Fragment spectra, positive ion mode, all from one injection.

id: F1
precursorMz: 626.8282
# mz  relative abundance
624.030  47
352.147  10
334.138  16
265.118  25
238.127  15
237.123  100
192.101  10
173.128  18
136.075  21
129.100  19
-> No confident match or formula. Observed at 231 s.

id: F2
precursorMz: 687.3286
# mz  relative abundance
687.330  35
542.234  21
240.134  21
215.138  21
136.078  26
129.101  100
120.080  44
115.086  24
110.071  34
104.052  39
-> Low-mass fragments fit 115.086 C5H11N2O+. Observed at 384 s.

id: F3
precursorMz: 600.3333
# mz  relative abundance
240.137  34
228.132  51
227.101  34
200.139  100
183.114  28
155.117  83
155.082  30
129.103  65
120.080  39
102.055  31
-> Low-mass fragments fit 102.055 C4H8NO2+. Observed at 274 s.

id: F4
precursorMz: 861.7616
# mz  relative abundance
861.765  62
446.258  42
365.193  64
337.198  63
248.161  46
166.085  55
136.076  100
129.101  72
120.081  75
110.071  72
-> Unassigned. Observed at 330 s.

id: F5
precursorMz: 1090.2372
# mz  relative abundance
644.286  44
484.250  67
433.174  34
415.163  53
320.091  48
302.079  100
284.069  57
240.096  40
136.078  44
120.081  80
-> Unknown. Observed at 459 s.

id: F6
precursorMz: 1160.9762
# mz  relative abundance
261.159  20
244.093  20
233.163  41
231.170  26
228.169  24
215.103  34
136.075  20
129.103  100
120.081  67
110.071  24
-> Not annotated. Observed at 393 s.

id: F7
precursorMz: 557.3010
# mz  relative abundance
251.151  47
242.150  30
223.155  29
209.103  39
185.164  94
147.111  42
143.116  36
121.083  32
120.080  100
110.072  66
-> No confident match or formula. Observed at 287 s.

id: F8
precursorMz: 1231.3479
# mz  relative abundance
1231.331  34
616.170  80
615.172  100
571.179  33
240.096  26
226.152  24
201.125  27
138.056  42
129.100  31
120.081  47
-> Low-mass fragments fit 138.056 C7H8NO2+. Observed at 444 s.

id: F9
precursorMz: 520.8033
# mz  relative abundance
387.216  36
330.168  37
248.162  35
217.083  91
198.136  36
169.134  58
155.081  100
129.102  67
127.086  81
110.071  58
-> No annotation. Observed at 224 s.

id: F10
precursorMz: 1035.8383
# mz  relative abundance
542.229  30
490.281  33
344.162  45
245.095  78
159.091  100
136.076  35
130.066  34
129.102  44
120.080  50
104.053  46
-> Low-mass fragments fit 130.066 C9H8N+. Observed at 428 s.

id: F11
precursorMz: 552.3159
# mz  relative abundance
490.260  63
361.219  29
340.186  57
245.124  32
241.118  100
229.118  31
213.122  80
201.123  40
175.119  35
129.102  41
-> Unassigned. Observed at 244 s.

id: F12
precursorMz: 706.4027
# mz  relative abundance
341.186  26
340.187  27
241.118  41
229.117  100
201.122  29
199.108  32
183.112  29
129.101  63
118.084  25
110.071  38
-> Unassigned. Observed at 275 s.

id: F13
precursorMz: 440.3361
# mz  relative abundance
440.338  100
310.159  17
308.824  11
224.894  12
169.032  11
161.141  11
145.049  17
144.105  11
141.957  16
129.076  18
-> Tentative composition C25H46NO5+. A better scan would help confirm this. Observed at 484 s.

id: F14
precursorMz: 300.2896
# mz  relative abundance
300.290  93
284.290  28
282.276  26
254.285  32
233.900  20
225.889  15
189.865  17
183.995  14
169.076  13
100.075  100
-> Composition C18H38NO2+; not identified further. Some main peaks are unassigned, so the spectrum may be mixed. Observed at 500 s.

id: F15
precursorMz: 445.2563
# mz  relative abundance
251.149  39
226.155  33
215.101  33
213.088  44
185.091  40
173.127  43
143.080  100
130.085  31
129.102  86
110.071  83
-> Unknown. Observed at 244 s.

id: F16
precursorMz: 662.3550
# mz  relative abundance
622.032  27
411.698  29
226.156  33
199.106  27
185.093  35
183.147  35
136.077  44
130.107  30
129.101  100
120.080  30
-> Low-mass fragments fit 136.077 C8H10NO+. Observed at 279 s.

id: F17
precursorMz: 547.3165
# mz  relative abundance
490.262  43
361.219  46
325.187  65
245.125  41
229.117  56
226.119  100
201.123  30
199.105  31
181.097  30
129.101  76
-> No confident match or formula. Observed at 234 s.

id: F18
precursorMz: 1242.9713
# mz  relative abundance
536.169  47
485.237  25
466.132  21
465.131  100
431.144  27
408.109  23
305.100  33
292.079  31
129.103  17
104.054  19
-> Not annotated. Observed at 323 s.

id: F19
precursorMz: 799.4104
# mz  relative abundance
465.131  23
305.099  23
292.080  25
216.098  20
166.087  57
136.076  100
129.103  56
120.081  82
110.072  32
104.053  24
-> No annotation. Observed at 323 s.

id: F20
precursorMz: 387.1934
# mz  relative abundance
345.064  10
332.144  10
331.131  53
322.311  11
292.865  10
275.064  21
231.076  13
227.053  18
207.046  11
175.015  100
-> Composition C21H27N2O5+; not identified further. A better scan would help confirm this. Observed at 463 s.

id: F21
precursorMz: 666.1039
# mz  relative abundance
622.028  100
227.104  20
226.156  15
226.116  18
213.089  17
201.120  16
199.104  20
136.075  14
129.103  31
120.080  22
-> Unknown. Observed at 288 s.

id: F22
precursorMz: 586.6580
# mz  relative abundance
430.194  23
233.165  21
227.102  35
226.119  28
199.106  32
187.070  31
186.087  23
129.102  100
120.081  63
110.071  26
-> No annotation. Observed at 272 s.

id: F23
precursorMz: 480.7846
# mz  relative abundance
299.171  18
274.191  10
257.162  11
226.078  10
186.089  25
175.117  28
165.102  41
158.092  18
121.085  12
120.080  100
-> No confident match or formula. Observed at 235 s.

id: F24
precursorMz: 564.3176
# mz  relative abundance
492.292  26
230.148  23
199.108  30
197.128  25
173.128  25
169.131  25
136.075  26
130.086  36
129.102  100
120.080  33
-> Not annotated. Observed at 233 s.

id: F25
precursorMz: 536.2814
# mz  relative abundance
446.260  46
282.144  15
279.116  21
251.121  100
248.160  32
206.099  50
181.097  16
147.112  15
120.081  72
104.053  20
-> Unknown. Observed at 281 s.

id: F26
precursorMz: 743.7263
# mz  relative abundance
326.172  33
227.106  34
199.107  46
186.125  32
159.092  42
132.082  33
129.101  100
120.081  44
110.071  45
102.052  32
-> Unknown. Observed at 296 s.

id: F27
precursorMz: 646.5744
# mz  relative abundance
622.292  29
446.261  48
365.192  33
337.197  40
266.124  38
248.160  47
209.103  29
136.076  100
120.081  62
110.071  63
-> No confident match or formula. Observed at 329 s.

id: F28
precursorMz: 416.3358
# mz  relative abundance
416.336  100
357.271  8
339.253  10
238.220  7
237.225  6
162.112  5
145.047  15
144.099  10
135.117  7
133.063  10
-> Low-mass fragments fit 135.117 C10H15+. Observed at 494 s.

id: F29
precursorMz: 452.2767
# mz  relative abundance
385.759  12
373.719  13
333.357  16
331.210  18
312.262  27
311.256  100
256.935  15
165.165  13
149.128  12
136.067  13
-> Tentative composition C21H43NO7P+. Observed at 482 s.

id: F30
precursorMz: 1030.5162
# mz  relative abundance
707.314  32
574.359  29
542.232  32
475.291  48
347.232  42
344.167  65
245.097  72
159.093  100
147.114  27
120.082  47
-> Unassigned. Observed at 418 s.

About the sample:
Organism: Homo sapiens
Mass spectrometer: maXis
Material: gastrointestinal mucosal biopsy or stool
Method: aqueous extract, maXis
Data set: Human dataset
